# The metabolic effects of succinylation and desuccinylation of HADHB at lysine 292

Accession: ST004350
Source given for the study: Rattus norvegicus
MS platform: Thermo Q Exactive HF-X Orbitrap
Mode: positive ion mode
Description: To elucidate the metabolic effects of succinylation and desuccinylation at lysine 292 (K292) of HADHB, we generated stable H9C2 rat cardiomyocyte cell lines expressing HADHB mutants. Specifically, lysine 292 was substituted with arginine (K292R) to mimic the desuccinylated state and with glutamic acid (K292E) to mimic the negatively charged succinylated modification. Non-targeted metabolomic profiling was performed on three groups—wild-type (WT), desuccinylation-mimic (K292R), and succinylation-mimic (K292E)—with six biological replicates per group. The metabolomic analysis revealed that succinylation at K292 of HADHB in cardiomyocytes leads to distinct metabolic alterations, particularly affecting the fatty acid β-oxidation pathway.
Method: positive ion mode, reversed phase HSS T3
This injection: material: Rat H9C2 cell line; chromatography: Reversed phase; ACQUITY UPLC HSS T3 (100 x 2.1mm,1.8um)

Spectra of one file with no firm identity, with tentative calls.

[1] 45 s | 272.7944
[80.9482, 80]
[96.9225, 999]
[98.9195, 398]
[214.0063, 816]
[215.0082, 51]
Likely inorganic or metal-containing ion.

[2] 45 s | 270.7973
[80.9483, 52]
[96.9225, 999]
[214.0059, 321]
Reads as salt cluster ion (Cl4Na4K+).

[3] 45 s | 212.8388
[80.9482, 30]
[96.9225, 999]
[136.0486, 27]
Reads as salt cluster ion (Cl3Na3K+).

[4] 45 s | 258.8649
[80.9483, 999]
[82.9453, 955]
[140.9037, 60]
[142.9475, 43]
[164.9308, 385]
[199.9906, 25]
Likely inorganic or metal-containing ion.

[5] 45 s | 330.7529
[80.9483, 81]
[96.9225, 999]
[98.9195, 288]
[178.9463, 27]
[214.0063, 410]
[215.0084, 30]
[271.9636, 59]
Likely inorganic or metal-containing ion.

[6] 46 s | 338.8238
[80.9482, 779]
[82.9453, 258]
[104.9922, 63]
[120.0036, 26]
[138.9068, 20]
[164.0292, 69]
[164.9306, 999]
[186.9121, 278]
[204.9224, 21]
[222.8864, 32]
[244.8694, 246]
Likely inorganic or metal-containing ion.

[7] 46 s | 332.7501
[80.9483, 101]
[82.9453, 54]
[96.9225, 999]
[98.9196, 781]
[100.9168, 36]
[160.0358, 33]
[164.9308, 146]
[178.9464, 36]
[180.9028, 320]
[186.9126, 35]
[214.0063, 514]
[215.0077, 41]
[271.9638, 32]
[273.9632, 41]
Likely inorganic or metal-containing ion.

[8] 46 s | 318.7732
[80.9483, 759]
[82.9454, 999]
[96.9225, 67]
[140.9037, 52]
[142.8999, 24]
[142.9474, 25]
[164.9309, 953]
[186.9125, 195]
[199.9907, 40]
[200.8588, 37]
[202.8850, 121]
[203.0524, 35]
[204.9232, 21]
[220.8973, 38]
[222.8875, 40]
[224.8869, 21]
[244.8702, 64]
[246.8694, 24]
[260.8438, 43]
Likely inorganic or metal-containing ion.

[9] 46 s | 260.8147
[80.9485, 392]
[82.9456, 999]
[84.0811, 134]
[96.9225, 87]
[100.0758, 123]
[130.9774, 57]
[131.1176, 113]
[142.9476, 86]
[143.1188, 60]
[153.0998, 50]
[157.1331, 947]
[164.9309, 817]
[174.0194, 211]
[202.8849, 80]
No formula scored well. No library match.

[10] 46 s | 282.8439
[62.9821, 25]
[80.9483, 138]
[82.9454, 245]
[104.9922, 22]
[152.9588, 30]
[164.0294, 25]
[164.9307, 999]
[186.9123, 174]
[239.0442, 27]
Likely inorganic or metal-containing ion.

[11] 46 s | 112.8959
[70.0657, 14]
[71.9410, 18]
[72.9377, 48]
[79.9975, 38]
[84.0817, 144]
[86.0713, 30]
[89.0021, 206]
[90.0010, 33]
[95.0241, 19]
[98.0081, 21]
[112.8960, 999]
No formula scored well. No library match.

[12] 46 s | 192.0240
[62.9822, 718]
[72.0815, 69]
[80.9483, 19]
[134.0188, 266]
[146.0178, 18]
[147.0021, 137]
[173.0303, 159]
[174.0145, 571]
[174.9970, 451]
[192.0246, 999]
Precursor loses NH3 to 174.9970, H2O to 174.0145, CH3NO to 147.0021, C5H7NO3 to 62.9822. No formula scored well. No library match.

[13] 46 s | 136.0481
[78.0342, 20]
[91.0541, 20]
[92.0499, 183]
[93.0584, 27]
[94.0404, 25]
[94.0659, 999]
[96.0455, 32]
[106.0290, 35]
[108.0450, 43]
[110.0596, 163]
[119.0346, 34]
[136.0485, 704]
Composition C4H7N3NaO+; not identified further. Another ion of the same compound would help confirm this.

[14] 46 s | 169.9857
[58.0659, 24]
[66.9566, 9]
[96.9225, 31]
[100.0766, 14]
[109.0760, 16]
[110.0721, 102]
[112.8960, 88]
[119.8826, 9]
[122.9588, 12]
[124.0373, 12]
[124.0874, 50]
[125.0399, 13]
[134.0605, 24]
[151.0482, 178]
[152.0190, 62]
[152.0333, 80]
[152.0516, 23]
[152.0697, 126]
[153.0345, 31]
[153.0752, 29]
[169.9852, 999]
No formula scored well. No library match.

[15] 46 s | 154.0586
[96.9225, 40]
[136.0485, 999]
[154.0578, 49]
[M+Na]+ of C4H9N3O2, probably Creatine, CN(CC(=O)O)C(=N)N.
Possible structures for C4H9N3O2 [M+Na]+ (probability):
  Creatine, CN(CC(=O)O)C(=N)N 0.78
  2-carbamimidamidopropanoic acid, CC(NC(=N)N)C(=O)O 0.05
  not listed 0.17
Fragment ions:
  m/z 136.0485 C4H7N3NaO+ (H2O lost)
  m/z 154.0578 precursor

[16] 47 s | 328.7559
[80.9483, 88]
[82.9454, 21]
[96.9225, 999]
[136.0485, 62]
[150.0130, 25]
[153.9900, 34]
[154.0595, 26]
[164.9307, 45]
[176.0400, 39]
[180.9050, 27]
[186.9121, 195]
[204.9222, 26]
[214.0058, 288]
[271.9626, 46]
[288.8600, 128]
Likely inorganic or metal-containing ion.

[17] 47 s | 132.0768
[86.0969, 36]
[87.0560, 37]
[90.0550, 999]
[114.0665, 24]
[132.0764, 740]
[M+H]+ of C4H9N3O2, probably Creatine, CN(CC(=O)O)C(=N)N.
Possible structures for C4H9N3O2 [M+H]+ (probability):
  Creatine, CN(CC(=O)O)C(=N)N 0.88
  not listed 0.12
Fragment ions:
  m/z 90.0550 C3H8NO2+ (CH2N2 lost)
  m/z 132.0764 precursor

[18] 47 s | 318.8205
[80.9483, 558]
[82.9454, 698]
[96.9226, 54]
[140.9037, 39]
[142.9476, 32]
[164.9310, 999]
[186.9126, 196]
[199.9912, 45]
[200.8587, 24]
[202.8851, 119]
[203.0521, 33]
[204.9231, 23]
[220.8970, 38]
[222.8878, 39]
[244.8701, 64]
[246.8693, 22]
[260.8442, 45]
Likely inorganic or metal-containing ion.

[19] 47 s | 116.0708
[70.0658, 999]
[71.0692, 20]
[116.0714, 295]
Proline, O=C(O)C1CCCN1; C5H9NO2, [M+H]+. No standard was run. Likely class: Carboxylic acids and derivatives.
Possible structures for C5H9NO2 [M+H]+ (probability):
  Proline, O=C(O)C1CCCN1 0.92
  not listed 0.08
Fragment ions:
  m/z 70.0658 C4H8N+ pyrrolinium (proline/pyrrolidine immonium)
  m/z 116.0714 precursor
